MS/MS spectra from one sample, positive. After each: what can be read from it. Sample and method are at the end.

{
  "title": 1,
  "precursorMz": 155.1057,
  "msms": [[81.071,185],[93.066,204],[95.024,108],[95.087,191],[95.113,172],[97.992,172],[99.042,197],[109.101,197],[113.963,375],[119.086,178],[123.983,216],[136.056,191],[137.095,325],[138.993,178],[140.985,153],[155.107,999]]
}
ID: Likely formula C9H14O2 ([M+H]+, ion C9H15O2+). Elutes at 224 s.

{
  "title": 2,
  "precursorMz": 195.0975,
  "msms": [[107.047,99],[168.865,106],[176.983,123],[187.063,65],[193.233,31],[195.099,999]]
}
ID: Best ion formula, uncertain: C9H16NaO3+. A better scan would help confirm this. Elutes at 224 s.

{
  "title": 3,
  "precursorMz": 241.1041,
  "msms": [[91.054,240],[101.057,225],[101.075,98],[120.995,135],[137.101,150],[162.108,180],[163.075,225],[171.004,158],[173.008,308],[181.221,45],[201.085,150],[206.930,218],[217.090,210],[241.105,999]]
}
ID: Best ion formula, uncertain: C10H18NaO5+. Another ion of the same compound would help confirm this. Elutes at 227 s.

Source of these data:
Organism: Homo sapiens
Acquired on: maXis
Clinical group: healthy
Method: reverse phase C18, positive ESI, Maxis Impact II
Material: skin swab, armpit
Time: Week 5
Data set: Lululemon clothes study
